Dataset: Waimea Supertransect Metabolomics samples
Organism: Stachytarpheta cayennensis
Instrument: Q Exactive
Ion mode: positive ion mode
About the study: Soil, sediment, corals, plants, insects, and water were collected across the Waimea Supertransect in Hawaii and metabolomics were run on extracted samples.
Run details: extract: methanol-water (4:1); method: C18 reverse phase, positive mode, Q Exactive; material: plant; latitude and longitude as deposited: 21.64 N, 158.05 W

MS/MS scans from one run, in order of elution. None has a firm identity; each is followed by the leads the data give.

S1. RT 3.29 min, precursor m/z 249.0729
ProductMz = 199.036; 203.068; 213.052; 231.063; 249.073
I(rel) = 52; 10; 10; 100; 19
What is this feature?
Tentatively Genipin, COC(=O)C1=COC(O)C2C(CO)=CCC12 (C11H14O5, [M+Na]+).
Candidates for C11H14O5 [M+Na]+, with the chance of each: Genipin, COC(=O)C1=COC(O)C2C(CO)=CCC12, p=0.58; COC(=O)C1=C2CCC(C)=C2C(O)OC1O, p=0.07; none of these, p=0.35
Peaks: 249.073 = precursor; 231.063 = C11H12NaO4+ (H2O lost); 203.068 = C10H12NaO3+ (CH2O2 lost)

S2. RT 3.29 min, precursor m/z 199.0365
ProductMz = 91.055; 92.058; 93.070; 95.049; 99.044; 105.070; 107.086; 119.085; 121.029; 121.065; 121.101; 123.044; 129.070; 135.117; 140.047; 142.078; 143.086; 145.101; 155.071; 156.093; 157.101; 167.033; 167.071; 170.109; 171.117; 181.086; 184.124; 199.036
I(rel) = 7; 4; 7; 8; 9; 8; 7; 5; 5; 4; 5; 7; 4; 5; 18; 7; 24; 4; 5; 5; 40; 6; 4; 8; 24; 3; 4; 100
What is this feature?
Ion formula probably C10H8NaO3+. Possibly formed in the source.

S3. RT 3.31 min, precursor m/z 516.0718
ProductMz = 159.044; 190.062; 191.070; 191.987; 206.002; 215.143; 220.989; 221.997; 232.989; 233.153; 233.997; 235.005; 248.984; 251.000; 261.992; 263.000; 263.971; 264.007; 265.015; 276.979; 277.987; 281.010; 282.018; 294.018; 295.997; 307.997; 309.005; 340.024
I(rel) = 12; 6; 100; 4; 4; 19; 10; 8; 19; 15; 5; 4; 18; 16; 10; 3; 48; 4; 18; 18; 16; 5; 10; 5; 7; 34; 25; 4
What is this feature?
Likely metal adduct ion.

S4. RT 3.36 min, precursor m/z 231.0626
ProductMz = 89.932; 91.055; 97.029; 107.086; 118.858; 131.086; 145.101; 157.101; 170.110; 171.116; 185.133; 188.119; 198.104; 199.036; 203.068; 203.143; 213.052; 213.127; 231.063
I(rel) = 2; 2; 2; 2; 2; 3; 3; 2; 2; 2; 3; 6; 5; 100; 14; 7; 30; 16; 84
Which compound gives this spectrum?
Ion formula probably C11H12NaO4+.
Peaks: 231.063 = precursor; 213.052 = C11H10NaO3+ (H2O lost); 203.068 = C10H12NaO3+ (CO lost); 199.036 = C10H8NaO3+ (CH4O lost)

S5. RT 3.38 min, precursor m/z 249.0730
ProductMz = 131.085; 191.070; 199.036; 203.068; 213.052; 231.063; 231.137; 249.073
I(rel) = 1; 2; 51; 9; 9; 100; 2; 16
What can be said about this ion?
Tentatively Genipin, COC(=O)C1=COC(O)C2C(CO)=CCC12 (C11H14O5, [M+Na]+).
Candidates for C11H14O5 [M+Na]+, with the chance of each: Genipin, COC(=O)C1=COC(O)C2C(CO)=CCC12, p=0.58; COC(=O)C1=C2CCC(C)=C2C(O)OC1O, p=0.07; none of these, p=0.35
Peaks: 249.073 = precursor; 231.063 = C11H12NaO4+ (H2O lost); 203.068 = C10H12NaO3+ (CH2O2 lost)

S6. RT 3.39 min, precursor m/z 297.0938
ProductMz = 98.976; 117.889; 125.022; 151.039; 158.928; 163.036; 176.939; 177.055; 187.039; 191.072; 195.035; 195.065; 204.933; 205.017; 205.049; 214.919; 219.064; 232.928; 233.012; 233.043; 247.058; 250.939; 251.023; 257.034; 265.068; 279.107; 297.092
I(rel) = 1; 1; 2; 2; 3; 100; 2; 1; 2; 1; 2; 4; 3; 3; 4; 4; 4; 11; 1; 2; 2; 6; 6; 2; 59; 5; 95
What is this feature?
Neutral losses: CH4O to 265.068.

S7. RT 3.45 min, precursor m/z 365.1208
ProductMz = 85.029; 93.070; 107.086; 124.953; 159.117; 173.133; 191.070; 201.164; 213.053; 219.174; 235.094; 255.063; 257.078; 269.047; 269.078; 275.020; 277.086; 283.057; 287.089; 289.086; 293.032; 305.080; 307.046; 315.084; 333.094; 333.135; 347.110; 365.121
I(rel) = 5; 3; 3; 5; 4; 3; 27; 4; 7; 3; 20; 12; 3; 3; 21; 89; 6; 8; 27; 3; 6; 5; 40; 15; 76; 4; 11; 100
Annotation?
Neutral losses: H2O to 347.110, CH4O to 333.094. Low-mass fragments fit 85.029 C4H5O2+.

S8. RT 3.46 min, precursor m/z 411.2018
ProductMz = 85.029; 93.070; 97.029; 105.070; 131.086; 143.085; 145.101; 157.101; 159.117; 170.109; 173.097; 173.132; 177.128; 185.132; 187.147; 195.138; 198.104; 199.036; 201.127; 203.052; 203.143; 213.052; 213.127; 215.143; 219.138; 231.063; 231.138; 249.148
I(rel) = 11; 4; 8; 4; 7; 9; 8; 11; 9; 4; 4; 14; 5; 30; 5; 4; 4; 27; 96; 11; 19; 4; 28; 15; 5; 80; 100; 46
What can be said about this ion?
Ion formula probably C21H31O8+. A better scan would help confirm this.
Peaks: 249.148 = C15H21O3+; 231.138 = C15H19O2+; 219.138 = C14H19O2+; 215.143 = C15H19O+; 213.127 = C15H17O+; 203.143 = C14H19O+; 201.127 = C14H17O+; 185.132 = C14H17+; 177.128 = C12H17O+; 173.132 = C13H17+; 159.117 = C12H15+; 157.101 = C12H13+; 145.101 = C11H13+; 143.085 = C11H11+; 131.086 = C10H11+; 105.070 = C8H9+; 97.029 = C5H5O2+; 93.070 = C7H9+; 85.029 = C4H5O2+
